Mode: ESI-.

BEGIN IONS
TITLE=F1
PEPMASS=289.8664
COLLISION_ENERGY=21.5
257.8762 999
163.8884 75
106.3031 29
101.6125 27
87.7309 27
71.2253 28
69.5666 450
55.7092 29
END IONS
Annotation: Likely inorganic or metal-containing ion. A better scan would help confirm this. It comes off at 29.1 min.

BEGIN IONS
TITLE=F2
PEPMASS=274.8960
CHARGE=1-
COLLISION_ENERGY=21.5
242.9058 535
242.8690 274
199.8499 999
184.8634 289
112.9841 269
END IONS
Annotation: Likely inorganic or metal-containing ion. It comes off at 29.0 min.

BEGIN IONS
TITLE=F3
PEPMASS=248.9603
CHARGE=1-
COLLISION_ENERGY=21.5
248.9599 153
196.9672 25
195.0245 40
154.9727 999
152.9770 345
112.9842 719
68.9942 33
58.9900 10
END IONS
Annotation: Likely inorganic or metal-containing ion. It comes off at 29.2 min.

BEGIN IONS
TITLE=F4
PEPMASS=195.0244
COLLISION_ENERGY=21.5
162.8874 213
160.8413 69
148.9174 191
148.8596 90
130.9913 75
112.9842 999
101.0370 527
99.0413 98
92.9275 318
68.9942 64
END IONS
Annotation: Likely inorganic or metal-containing ion. The spectrum may be mixed. It comes off at 29.2 min.

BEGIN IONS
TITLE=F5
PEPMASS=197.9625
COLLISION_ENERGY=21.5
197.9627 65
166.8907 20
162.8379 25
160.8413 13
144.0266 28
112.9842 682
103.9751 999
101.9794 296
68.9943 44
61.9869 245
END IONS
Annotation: Likely inorganic or metal-containing ion. It comes off at 29.1 min.

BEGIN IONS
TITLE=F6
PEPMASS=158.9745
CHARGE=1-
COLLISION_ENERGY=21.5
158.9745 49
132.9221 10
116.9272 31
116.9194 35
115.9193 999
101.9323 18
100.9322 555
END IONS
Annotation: Likely inorganic or metal-containing ion. It comes off at 29.0 min.

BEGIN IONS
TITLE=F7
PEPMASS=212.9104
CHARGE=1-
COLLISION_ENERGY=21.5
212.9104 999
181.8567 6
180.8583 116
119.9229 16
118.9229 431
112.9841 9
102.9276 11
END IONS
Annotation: Likely inorganic or metal-containing ion. It comes off at 29.1 min.

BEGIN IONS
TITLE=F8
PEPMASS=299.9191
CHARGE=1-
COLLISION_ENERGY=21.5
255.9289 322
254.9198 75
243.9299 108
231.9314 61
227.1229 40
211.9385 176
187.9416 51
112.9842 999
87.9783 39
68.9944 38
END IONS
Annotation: Likely inorganic or metal-containing ion. It comes off at 29.0 min.

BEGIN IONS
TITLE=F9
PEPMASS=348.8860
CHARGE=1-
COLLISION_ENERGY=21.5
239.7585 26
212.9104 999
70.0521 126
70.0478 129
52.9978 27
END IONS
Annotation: Likely inorganic or metal-containing ion. It comes off at 29.1 min.

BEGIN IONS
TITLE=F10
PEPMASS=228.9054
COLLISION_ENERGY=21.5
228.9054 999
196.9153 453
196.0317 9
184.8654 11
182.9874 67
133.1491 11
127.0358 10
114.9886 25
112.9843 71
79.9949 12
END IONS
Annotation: Likely inorganic or metal-containing ion. It comes off at 29.2 min.

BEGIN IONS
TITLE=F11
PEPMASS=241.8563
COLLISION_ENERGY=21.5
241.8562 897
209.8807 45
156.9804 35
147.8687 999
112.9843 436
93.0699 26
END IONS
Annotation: Likely inorganic or metal-containing ion. A better scan would help confirm this. It comes off at 29.0 min.

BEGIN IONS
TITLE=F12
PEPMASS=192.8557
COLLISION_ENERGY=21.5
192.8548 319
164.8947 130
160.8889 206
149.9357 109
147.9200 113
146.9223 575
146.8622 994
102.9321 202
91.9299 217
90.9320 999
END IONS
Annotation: Likely inorganic or metal-containing ion. The spectrum may be mixed. It comes off at 29.2 min.

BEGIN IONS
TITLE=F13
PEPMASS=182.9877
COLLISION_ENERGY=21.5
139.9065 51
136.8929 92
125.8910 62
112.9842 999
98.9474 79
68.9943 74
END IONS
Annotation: Likely inorganic or metal-containing ion. It comes off at 29.2 min.

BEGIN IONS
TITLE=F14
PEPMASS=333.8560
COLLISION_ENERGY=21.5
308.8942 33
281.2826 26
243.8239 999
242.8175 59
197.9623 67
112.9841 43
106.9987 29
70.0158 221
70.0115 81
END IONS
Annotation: Likely inorganic or metal-containing ion. A better scan would help confirm this. It comes off at 29.1 min.

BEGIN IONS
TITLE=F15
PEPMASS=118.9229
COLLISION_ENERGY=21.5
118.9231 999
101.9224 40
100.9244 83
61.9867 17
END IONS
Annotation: Likely inorganic or metal-containing ion. A better scan would help confirm this. The spectrum may be mixed. It comes off at 29.2 min.

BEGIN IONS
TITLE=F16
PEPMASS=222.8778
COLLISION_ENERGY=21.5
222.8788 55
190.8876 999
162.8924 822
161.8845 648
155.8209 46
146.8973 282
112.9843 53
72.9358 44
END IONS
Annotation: Likely inorganic or metal-containing ion. It comes off at 29.1 min.

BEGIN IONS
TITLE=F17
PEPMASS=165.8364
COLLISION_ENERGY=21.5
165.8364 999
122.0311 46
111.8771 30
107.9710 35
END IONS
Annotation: Likely inorganic or metal-containing ion. A better scan would help confirm this. It comes off at 29.2 min.

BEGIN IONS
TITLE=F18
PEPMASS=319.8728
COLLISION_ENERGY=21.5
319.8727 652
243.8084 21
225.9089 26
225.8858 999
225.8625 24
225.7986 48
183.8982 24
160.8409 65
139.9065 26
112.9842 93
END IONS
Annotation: Likely inorganic or metal-containing ion. It comes off at 29.1 min.

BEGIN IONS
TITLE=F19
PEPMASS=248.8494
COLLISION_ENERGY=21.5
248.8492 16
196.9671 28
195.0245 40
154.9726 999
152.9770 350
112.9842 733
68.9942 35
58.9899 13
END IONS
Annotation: Likely inorganic or metal-containing ion. The spectrum may be mixed. It comes off at 29.1 min.

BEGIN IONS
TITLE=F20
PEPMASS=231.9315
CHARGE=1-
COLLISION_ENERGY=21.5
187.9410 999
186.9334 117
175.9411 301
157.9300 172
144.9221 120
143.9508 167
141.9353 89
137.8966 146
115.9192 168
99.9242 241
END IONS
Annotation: Likely inorganic or metal-containing ion. It comes off at 29.0 min.

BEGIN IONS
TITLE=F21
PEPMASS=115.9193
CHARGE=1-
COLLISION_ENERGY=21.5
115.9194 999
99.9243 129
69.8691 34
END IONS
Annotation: Likely inorganic or metal-containing ion. A better scan would help confirm this. It comes off at 29.0 min.

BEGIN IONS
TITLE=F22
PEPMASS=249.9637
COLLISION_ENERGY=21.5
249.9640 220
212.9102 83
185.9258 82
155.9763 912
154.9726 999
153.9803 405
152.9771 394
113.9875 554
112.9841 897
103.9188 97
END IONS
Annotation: Likely inorganic or metal-containing ion. It comes off at 29.1 min.

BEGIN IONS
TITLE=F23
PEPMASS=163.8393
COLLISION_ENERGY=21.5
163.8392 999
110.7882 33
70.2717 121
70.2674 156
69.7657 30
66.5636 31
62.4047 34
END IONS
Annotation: Likely inorganic or metal-containing ion. A better scan would help confirm this. It comes off at 29.2 min.

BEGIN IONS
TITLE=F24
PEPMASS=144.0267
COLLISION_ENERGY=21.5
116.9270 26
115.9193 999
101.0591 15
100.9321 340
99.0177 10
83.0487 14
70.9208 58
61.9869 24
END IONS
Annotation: Likely inorganic or metal-containing ion. It comes off at 29.1 min.

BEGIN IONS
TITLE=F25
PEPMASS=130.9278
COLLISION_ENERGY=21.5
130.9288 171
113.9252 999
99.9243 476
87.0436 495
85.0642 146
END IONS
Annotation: Likely inorganic or metal-containing ion. The spectrum may be mixed. It comes off at 29.1 min.

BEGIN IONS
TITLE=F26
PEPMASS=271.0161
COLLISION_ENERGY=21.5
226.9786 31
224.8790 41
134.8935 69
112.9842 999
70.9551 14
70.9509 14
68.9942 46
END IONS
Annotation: Likely inorganic or metal-containing ion. It comes off at 29.1 min.

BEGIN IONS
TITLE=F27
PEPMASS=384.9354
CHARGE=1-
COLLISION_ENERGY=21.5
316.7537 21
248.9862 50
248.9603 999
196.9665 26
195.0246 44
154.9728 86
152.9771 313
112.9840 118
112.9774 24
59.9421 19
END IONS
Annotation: Likely inorganic or metal-containing ion. It comes off at 29.0 min.

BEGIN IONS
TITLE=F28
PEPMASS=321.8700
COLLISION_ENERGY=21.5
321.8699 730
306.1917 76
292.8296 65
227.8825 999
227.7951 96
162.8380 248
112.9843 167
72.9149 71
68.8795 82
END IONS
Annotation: Likely inorganic or metal-containing ion. It comes off at 29.1 min.

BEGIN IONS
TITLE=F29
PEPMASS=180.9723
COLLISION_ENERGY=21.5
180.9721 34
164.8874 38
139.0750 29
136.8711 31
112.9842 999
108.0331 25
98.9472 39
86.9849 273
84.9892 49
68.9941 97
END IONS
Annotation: Likely inorganic or metal-containing ion. It comes off at 29.1 min.

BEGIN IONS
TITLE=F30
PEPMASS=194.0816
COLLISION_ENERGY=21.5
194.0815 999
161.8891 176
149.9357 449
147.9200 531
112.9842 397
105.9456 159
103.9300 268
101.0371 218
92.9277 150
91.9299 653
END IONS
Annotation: Likely inorganic or metal-containing ion. The spectrum may be mixed. It comes off at 29.0 min.

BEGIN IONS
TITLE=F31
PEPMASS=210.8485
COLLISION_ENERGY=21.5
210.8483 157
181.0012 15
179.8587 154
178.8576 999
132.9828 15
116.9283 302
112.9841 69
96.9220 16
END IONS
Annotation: Likely inorganic or metal-containing ion. The spectrum may be mixed. It comes off at 29.0 min.

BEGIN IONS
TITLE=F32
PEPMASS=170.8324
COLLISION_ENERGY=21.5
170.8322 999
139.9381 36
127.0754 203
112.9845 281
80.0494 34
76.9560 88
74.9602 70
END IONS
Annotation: Likely inorganic or metal-containing ion. The spectrum may be mixed. It comes off at 29.2 min.

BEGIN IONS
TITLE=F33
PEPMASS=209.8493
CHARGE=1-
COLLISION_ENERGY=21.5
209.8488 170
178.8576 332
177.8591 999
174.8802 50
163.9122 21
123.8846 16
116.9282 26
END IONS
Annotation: Likely inorganic or metal-containing ion. It comes off at 29.2 min.

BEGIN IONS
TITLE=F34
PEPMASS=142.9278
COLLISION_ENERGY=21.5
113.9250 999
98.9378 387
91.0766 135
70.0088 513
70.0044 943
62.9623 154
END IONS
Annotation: Likely inorganic or metal-containing ion. A better scan would help confirm this. It comes off at 29.1 min.

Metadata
Sample origin: Solanum lycopersicum
Mass spectrometer: Thermo Q Exactive Plus Orbitrap
Study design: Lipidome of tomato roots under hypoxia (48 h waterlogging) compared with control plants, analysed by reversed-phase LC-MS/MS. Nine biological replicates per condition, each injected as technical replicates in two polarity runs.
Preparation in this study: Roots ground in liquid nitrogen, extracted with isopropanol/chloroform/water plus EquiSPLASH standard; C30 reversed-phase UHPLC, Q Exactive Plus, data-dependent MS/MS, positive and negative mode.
This injection: extract: isopropanol/chloroform/methanol lipid extraction; treatment: hypoxia (48 h waterlogging); method: C30 reversed phase, negative mode; strain: Moneymaker; material: roots
Project: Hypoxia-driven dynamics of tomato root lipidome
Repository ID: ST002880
